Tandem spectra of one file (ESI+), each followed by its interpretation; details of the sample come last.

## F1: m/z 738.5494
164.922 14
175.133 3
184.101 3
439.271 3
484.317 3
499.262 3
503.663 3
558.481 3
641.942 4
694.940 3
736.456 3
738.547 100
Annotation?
Best ion formula, uncertain: C40H77NNaO9+. Another ion of the same compound would help confirm this. Eluted at 444 s.

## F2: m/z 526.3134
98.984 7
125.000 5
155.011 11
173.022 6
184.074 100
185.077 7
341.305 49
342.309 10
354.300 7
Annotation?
Fragment formulas: 341.305 C21H41O3+, 184.074 C5H15NO4P+. A weak lead: LPS 18:0, C24H48NO9P, [M+H]+. Eluted at 251 s.

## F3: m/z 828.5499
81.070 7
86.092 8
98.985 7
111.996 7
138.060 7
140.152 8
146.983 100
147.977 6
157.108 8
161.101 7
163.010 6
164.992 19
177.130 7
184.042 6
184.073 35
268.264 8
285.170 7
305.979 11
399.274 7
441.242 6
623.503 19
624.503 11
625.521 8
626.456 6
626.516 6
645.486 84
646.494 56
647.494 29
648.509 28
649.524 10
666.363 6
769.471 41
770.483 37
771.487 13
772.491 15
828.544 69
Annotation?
Mass differences fit C4H8 to 772.491. Low-mass fragments fit 81.070 C6H9+. Eluted at 365 s.

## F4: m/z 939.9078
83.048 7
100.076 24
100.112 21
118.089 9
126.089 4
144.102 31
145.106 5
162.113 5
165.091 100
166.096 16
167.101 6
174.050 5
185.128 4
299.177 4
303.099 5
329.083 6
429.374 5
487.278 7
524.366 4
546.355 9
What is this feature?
Low-mass fragments fit 162.113 C7H16NO3+, 100.112 C6H14N+. Eluted at 264 s.

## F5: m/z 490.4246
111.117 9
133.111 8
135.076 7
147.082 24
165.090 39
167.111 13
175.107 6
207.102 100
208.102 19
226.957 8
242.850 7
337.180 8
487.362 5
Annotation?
alpha-TOCHOPHERYL ACETATE, CC(=O)Oc1c(C)c(C)c2c(c1C)CCC(C)(CCCC(C)CCCC(C)CCCC(C)C)O2 or a close isomer (C31H52O3, [M+NH4]+). Likely class: Prenol lipids. This scan alone may not settle the call. Eluted at 447 s.
Possible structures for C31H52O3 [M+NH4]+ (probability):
alpha-TOCHOPHERYL ACETATE, CC(=O)Oc1c(C)c(C)c2c(c1C)CCC(C)(CCCC(C)CCCC(C)CCCC(C)C)O2: 0.25
CC(=O)Oc1c(C)c(C)c2c(c1C)CCC(C)(CCCCC(C)CCCC(C)CCC(C)C)O2: 0.10
CCCCCCCCCCCCCCCCC1(C)CCc2c(C)c(OC(C)=O)c(C)c(C)c2O1: 0.10
CCC(CCCC(C)CCCC(C)C)CCC1(C)CCc2c(C)c(OC(C)=O)c(C)c(C)c2O1: 0.06
CCC(C)CCCC(C)CCCC(C)CCC1(C)CCc2c(C)c(OC(C)=O)c(C)c(C)c2O1: 0.05
something else: 0.44

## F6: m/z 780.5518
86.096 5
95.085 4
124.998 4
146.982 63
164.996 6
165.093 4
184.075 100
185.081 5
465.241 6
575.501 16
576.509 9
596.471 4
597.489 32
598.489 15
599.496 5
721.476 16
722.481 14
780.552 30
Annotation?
Mass differences fit C3H9N to 721.476. Main product ions: 721.476 C39H71NaO8P+, 465.241 C23H39NaO6P+, 146.982 C2H5NaO4P+, 86.096 C5H12N+. Best ion formula, uncertain: C42H80NNaO8P+. Likely class: Glycerophospholipids. Eluted at 394 s.

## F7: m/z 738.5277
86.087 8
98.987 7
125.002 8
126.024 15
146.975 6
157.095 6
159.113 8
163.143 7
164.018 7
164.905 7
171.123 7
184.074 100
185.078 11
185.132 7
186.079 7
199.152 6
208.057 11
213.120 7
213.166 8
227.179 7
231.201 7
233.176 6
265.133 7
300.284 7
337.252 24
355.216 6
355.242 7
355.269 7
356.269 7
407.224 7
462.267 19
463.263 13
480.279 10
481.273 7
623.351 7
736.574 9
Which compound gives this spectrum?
Main product ions: 233.176 C12H25O4+, 227.179 C17H23+, 185.132 C14H17+, 184.074 C5H15NO4P+. Best ion formula, uncertain: C38H77NO10P+. Eluted at 394 s.

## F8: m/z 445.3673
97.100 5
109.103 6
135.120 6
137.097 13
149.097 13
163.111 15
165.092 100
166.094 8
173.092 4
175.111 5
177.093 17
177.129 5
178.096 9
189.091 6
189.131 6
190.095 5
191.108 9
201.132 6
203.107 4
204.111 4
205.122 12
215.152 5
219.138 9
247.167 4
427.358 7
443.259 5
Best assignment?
Assigned ions: 165.092 C10H13O2+, 163.111 C11H15O+, 149.097 C10H13O+, 137.097 C9H13O+. Ion C29H49O3+, likely [M+H]+ of C29H48O3; structure open. Likely class: Prenol lipids. Eluted at 362 s.

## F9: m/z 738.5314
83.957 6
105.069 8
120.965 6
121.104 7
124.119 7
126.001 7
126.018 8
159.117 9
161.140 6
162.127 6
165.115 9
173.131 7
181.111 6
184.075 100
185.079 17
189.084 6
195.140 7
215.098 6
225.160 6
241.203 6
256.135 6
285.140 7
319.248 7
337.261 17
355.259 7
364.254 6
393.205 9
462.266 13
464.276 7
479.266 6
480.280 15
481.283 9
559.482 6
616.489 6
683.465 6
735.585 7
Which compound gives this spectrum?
Best ion formula, uncertain: C38H77NO10P+. This scan alone may not settle the call. Eluted at 393 s.

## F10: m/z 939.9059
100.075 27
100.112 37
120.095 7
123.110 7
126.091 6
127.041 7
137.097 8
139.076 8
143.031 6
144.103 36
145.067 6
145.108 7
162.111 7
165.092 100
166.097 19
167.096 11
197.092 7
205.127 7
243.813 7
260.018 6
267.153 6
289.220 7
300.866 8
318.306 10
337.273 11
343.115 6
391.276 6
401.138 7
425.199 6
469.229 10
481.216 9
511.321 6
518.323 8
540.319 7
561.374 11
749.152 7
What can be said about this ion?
Low-mass fragments fit 144.103 C7H14NO2+, 139.076 C8H11O2+, 137.097 C9H13O+, 100.112 C6H14N+. Eluted at 268 s.

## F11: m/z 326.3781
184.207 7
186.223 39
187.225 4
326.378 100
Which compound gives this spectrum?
Tentatively Didecyl-dimethylammonium, CCCCCCCCCC[N+](C)(C)CCCCCCCCCC or a related isomer (C22H48N, [M]+). Likely class: Organonitrogen compounds. This scan alone may not settle the call. Eluted at 266 s.
Possible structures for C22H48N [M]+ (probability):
Didecyl-dimethylammonium, CCCCCCCCCC[N+](C)(C)CCCCCCCCCC: 0.27
something else: 0.73

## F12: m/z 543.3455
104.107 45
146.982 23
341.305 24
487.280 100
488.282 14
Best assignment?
Best ion formula, uncertain: C27H53NaO7P+. Another ion of the same compound would help confirm this. Eluted at 263 s.

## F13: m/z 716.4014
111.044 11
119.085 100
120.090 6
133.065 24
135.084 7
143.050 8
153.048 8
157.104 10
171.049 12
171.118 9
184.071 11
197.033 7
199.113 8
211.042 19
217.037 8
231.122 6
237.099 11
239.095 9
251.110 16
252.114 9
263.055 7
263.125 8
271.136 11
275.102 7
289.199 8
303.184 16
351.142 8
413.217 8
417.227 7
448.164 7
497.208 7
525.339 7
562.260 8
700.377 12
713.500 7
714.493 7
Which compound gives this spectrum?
Low-mass fragments fit 171.118 C13H15+. Eluted at 409 s.

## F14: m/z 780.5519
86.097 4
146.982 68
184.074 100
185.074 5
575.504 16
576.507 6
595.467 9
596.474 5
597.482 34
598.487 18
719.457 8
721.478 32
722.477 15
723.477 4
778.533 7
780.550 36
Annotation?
Mass differences fit C3H9N to 721.478. Best ion formula, uncertain: C42H80NNaO8P+. Likely class: Glycerophospholipids. Eluted at 363 s.

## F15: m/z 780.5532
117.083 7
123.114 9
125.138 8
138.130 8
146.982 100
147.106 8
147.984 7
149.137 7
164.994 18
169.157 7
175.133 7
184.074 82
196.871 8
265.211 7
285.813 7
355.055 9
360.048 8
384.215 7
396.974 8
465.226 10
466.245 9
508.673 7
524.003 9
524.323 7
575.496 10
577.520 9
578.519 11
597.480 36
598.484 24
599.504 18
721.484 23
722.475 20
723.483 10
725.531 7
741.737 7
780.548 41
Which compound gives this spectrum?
Mass differences fit C3H9N to 721.484. Probably PC 34:2, C42H80NO8P, as [M+Na]+. Another ion of the same compound would help confirm this. Eluted at 428 s.

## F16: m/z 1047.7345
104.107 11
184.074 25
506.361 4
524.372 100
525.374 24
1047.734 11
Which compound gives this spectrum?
Fragments: 184.074 C5H15NO4P+, 104.107 C5H14NO+. Composition C52H109N2O14P2+; not identified further. Much of the strong signal is not assigned to this ion. Eluted at 261 s.

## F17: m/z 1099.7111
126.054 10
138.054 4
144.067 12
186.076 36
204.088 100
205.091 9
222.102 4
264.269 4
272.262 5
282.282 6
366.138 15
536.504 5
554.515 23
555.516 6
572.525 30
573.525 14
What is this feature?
Fragment formulas: 366.138 C14H24NO10+, 204.088 C8H14NO5+, 186.076 C8H12NO4+. Ion C54H103N2O20+, likely [M+H]+ of C54H102N2O20; structure open. Eluted at 383 s.

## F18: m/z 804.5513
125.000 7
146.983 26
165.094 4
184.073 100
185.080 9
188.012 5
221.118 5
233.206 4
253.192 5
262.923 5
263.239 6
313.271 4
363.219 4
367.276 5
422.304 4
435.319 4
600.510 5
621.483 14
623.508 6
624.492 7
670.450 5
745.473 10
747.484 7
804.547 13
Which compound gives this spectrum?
Peaks explained: 600.510 C35H71NO4P+, 253.192 C12H30O3P+, 221.118 C13H17O3+, 185.080 C9H13O4+, 184.073 C5H15NO4P+, 125.000 C2H6O4P+. Probably PC 38:7, C46H78NO8P, as [M+H]+. Eluted at 351 s.

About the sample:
Species: Mus musculus
MS platform: impact
Genotype: ApoE knockout
Material: feces
Dataset: ApoE-Knockout Mice Hypoxia Antibiotics
Tags: Fecal, Mouse, Hypoxia
